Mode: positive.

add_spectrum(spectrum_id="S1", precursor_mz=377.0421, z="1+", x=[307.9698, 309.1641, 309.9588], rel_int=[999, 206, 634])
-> Reads as inorganic or metal-containing ion. A better scan would help confirm this. (p = 0.78). Retention time: 3352 s. Collision energy 35.

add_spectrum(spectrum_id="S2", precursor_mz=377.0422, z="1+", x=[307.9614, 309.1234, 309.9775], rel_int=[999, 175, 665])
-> Reads as inorganic or metal-containing ion. A better scan would help confirm this. (p = 0.78). Retention time: 3354 s. Collision energy 35.

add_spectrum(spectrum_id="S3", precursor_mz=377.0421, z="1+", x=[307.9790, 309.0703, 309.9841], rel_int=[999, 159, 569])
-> Reads as inorganic or metal-containing ion. (p = 0.80). Retention time: 3355 s. Collision energy 35.

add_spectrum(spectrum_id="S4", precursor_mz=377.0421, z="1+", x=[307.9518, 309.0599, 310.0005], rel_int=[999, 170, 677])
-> Reads as inorganic or metal-containing ion. A better scan would help confirm this. (p = 0.78). Retention time: 3357 s. Collision energy 35.

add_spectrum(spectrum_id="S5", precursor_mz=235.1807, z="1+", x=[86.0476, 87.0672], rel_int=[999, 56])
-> Ion formula probably C14H23N2O+. (p = 0.66). Retention time: 3358 s. Collision energy 35.

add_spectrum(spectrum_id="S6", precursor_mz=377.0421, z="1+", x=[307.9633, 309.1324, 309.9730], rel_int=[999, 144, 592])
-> Reads as inorganic or metal-containing ion. (p = 0.80). Retention time: 3359 s. Collision energy 35.

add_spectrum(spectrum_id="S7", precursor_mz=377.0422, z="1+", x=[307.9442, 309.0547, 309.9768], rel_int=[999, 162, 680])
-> Reads as inorganic or metal-containing ion. A better scan would help confirm this. (p = 0.78). Retention time: 3360 s. Collision energy 35.

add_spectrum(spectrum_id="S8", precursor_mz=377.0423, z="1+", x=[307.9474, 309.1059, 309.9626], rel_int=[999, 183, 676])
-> Reads as metal adduct ion. (p = 0.55). Retention time: 3362 s. Collision energy 35.

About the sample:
Listed for the study as a whole: Jatropha curcas, blank sample
Acquired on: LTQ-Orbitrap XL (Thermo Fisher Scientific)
This injection: dev stage: stage 4; organism: Jatropha curcas; isolate: KDRI2022_SE15_JC0004; tissue: fruit
Title: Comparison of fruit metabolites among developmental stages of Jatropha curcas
